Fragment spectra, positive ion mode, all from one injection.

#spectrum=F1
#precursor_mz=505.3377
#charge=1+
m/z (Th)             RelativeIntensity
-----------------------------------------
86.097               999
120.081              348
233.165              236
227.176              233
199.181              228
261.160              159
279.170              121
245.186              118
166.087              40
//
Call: Tentatively CC(C)CC(N)C(=O)NC(CC(C)C)C(=O)NC(CC(C)C)C(=O)NC(Cc1ccccc1)C(=O)O or a related isomer (C27H44N4O5, [M+H]+). Class: Polypeptides. It comes off at 2.8 min.
Candidates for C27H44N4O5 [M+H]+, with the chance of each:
- CC(C)CC(N)C(=O)NC(CC(C)C)C(=O)NC(CC(C)C)C(=O)NC(Cc1ccccc1)C(=O)O, p=0.13
- CCC(C)C(N)C(=O)NC(C(=O)NC(C(=O)NC(Cc1ccccc1)C(=O)O)C(C)CC)C(C)CC, p=0.06
- none of these, p=0.81
Peak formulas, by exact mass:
- 86.097: C5H12N+
- 120.081: C8H10N+
- 166.087: C9H12NO2+
- 199.181: C11H23N2O+
- 227.176: C12H23N2O2+
- 233.165: C14H21N2O+
- 245.186: C12H25N2O3+
- 261.160: C15H21N2O2+
- 279.170: C15H23N2O3+

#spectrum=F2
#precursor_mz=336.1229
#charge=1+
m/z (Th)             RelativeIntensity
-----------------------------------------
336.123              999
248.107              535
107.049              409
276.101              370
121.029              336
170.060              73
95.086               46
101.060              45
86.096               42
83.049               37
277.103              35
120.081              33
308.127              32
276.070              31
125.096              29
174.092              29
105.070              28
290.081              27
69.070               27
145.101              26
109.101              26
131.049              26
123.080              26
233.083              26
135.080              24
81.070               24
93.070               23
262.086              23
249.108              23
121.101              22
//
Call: Tentative composition C20H18NO4+. It comes off at 2.8 min.
Peak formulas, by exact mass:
- 69.070: C5H9+
- 81.070: C6H9+
- 83.049: C5H7O+
- 93.070: C7H9+
- 95.086: C7H11+
- 101.060: C5H9O2+
- 105.070: C8H9+
- 107.049: C7H7O+
- 120.081: C8H10N+
- 121.029: C7H5O2+
- 123.080: C8H11O+
- 131.049: C9H7O+
- 135.080: C9H11O+
- 145.101: C11H13+
- 170.060: C11H8NO+
- 174.092: C11H12NO+
- 248.107: C17H14NO+ (C3H4O3 lost)
- 262.086: C17H12NO2+ (C3H6O2 lost)
- 276.101: C18H14NO2+ (C2H4O2 lost)
- 290.081: C18H12NO3+ (C2H6O lost)
- 308.127: C19H18NO3+ (CO lost)
- 336.123: C20H18NO4+ precursor

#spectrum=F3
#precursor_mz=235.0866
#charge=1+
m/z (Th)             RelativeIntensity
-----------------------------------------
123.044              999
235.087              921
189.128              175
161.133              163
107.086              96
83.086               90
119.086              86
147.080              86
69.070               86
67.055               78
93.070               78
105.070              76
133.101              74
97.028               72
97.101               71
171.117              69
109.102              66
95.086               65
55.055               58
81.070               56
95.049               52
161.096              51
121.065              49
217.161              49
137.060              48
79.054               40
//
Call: Low-mass fragments fit 171.117 C13H15+, 133.101 C10H13+, 119.086 C9H11+, 109.102 C8H13+, 107.086 C8H11+, 105.070 C8H9+, 97.101 C7H13+, 95.086 C7H11+, 93.070 C7H9+, 83.086 C6H11+, 81.070 C6H9+, 69.070 C5H9+, 67.055 C5H7+, 55.055 C4H7+. It comes off at 2.8 min.

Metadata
Source given for the study: environmental samples
Acquired on: Q Exactive
Preparation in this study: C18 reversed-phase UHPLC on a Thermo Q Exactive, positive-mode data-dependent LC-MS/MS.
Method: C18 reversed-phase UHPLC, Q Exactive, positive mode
Dataset: EMP 500 Metabolomics
Keywords: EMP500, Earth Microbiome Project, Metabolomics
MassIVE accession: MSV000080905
